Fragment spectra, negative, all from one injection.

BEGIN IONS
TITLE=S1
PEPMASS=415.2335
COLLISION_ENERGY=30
59.0139 100 C2H3O2-
66.1778 15
75.9924 14
87.0086 28 C3H3O3-
363.4998 19
END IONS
The ion is C21H35O8-. The spectrum may be mixed. RT 19.0 min.

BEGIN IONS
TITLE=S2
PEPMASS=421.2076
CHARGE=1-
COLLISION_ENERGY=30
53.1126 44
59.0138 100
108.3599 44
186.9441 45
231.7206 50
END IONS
The ion is C19H33O10-. Another ion of the same compound would help confirm this. Some main peaks are unassigned, so the spectrum may be mixed. The spectrum may be mixed. RT 19.0 min.

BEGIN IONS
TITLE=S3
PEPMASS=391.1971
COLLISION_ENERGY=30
59.0138 100 C2H3O2-
65.8166 9
71.2765 9
82.2185 10
87.0087 17 C3H3O3-
101.2475 9
101.7947 9
133.0455 10
END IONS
The ion is C18H31O9-. A better scan would help confirm this. The spectrum may be mixed. RT 19.0 min.

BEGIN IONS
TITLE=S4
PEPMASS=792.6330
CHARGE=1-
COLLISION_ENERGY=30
112.9854 100 C2H2NaO4-
202.5670 7
272.6282 6
END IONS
Best ion formula, uncertain: C45H87NNaO8-. Another ion of the same compound would help confirm this. RT 19.0 min.

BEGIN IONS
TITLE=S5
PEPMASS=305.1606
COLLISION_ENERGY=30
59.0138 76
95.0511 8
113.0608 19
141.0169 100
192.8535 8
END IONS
The ion is C14H25O7-. Another ion of the same compound would help confirm this. The spectrum may be mixed. RT 19.0 min.

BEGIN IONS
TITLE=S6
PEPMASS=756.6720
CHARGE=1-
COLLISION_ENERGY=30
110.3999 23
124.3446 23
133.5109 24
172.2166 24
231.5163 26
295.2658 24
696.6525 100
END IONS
Probably Cer 43:0;O4, C43H87NO5, as [M+CH3COO]-. RT 19.0 min.

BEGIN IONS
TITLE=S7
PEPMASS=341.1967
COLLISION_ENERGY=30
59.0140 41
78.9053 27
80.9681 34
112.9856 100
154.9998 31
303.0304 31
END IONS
Best ion formula, uncertain: C18H29O6-. A better scan would help confirm this. Some main peaks are unassigned, so the spectrum may be mixed. The spectrum may be mixed. RT 19.0 min.

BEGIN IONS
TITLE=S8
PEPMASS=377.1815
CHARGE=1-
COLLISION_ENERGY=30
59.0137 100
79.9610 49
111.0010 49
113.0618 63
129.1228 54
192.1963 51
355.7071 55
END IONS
Best ion formula, uncertain: C17H29O9-. A better scan would help confirm this. Some main peaks are unassigned, so the spectrum may be mixed. The spectrum may be mixed. RT 19.0 min.

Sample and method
Organism or sample type: Caenorhabditis elegans
Mass spectrometer: Thermo Orbitrap ID-X Tribrid
Sample: method: negative mode lipidomics, C18; medium: NGM plates with OP50, 51 mM NaCl; time: day 1 adult; genotype: osm-8(dr170) ptr-23(dr180) double mutant; material: whole worms (day 1 adults); sample source: C.Elegans tissue
Title: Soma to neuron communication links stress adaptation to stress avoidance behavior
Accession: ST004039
